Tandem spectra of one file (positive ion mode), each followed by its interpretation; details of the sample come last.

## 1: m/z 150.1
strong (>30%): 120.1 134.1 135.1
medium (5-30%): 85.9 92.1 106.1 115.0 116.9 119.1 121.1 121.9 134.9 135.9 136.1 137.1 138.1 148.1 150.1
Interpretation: The ion is C10H16N+. Likely class: Pyridines and derivatives. A better scan would help confirm this. Estimated probability 0.94. Eluted at 202 s.

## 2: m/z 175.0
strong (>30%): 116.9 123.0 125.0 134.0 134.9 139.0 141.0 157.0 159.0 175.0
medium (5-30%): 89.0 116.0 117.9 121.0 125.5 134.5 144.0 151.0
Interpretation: Reads as inorganic or metal-containing ion. A better scan would help confirm this. Estimated probability 0.70. Eluted at 147 s.

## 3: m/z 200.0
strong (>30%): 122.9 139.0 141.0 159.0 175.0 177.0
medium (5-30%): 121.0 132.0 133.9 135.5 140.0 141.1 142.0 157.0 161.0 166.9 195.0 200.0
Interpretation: Reads as inorganic or metal-containing ion. A better scan would help confirm this. Estimated probability 0.73. Eluted at 236 s.

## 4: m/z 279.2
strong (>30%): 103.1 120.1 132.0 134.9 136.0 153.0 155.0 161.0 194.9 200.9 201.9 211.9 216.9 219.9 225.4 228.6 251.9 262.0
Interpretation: The ion is C15H23N2O3+. A better scan would help confirm this. Eluted at 194 s.

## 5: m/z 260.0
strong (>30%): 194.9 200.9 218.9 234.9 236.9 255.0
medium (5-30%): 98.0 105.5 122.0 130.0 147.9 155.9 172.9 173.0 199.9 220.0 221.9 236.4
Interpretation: Ion formula probably C7H9Cl3NO3+. A better scan would help confirm this. Eluted at 284 s.

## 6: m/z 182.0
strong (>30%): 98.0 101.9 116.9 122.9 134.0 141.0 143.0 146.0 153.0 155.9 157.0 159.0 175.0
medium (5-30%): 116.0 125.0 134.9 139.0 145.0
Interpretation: Ion formula probably C4H9NOPS2+. This ion alone may not settle the call. Eluted at 207 s.

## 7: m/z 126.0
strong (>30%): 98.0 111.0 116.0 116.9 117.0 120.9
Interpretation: Reads as inorganic or metal-containing ion. A better scan would help confirm this. Estimated probability 0.55. Eluted at 259 s.

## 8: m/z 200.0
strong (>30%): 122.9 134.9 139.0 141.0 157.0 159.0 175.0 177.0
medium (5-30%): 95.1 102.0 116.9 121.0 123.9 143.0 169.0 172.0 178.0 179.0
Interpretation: Reads as inorganic or metal-containing ion. A better scan would help confirm this. Estimated probability 0.76. Eluted at 162 s.

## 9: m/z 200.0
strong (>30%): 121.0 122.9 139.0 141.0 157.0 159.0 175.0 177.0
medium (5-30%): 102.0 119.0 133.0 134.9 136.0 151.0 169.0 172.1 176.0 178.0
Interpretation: Reads as inorganic or metal-containing ion. A better scan would help confirm this. Estimated probability 0.78. Eluted at 268 s.

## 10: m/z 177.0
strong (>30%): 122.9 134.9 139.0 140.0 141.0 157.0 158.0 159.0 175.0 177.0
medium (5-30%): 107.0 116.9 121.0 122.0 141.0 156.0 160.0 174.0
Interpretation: Reads as inorganic or metal-containing ion. A better scan would help confirm this. Estimated probability 0.51. Eluted at 151 s.

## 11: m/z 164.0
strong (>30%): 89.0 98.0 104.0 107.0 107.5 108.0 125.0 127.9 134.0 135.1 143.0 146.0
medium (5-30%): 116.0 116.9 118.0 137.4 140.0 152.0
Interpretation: Reads as inorganic or metal-containing ion. A better scan would help confirm this. Estimated probability 0.78. Eluted at 179 s.

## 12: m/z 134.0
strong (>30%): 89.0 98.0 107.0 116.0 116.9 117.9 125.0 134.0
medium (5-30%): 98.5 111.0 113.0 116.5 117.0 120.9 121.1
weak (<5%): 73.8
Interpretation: Reads as inorganic or metal-containing ion. A better scan would help confirm this. Estimated probability 0.76. Eluted at 194 s.

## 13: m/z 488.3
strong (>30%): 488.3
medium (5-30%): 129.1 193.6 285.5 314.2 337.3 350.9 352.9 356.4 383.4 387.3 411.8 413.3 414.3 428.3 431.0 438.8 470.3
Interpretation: Ion formula probably C26H43NNaO6+. This ion alone may not settle the call. Eluted at 283 s.

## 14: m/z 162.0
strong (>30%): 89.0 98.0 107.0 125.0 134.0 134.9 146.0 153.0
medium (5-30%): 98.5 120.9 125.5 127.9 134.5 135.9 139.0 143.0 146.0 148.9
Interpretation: Reads as inorganic or metal-containing ion. A better scan would help confirm this. Estimated probability 0.78. Eluted at 145 s.

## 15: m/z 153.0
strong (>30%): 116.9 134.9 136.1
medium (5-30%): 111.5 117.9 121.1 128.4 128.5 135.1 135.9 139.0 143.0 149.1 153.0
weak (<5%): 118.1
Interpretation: Reads as inorganic or metal-containing ion. A better scan would help confirm this. Estimated probability 0.65. Eluted at 147 s.

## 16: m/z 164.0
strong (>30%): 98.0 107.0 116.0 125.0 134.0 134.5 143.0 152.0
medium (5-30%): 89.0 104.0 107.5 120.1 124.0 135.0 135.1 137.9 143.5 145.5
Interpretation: Reads as inorganic or metal-containing ion. A better scan would help confirm this. Estimated probability 0.78. Eluted at 215 s.

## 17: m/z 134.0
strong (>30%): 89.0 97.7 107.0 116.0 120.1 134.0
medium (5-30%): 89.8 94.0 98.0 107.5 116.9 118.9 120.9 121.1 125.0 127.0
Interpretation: Reads as inorganic or metal-containing ion. A better scan would help confirm this. Estimated probability 0.76. Eluted at 161 s.

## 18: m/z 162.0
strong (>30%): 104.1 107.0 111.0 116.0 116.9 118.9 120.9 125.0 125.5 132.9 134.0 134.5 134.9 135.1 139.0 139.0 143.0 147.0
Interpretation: Reads as inorganic or metal-containing ion. A better scan would help confirm this. Estimated probability 0.76. Eluted at 205 s.

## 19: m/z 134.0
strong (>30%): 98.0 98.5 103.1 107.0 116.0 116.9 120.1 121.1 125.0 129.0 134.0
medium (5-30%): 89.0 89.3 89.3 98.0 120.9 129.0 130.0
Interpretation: Reads as inorganic or metal-containing ion. A better scan would help confirm this. Estimated probability 0.77. Eluted at 228 s.

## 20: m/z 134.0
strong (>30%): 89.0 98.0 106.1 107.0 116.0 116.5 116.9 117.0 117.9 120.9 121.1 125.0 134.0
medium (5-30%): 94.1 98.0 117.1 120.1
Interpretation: Reads as inorganic or metal-containing ion. A better scan would help confirm this. Estimated probability 0.60. Eluted at 261 s.

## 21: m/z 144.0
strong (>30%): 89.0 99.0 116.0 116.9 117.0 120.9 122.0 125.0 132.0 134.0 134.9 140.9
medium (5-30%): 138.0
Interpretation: Reads as inorganic or metal-containing ion. A better scan would help confirm this. Estimated probability 0.54. Eluted at 257 s.

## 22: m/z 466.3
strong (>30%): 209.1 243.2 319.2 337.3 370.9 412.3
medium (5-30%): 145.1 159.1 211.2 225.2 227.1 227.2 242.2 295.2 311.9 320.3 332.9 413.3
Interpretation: The ion is C26H44NO6+. A better scan would help confirm this. Eluted at 283 s.

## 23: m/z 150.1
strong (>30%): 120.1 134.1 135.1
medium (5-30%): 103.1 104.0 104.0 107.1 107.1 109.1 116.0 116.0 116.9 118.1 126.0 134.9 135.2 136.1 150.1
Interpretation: The ion is C10H16N+. A better scan would help confirm this. Estimated probability 0.90. Eluted at 170 s.

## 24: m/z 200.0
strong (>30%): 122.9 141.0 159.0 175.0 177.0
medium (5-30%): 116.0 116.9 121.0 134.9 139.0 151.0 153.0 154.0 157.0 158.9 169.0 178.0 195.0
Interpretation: Ion formula probably C4H11NO2PS2+. A better scan would help confirm this. Estimated probability 0.74. Eluted at 203 s.

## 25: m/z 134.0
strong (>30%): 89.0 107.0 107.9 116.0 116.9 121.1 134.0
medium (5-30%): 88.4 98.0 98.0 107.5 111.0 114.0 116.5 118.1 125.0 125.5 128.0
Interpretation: Reads as inorganic or metal-containing ion. A better scan would help confirm this. Estimated probability 0.75. Eluted at 294 s.

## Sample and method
Organism or sample type: Homo sapiens
Mass spectrometer: maXis
Preparation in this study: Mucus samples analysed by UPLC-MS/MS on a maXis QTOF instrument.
Material: lung mucus (sputum)
Dataset: CF sinusitis samples
Keywords: cystic fibrosis, sinusitis, sputum
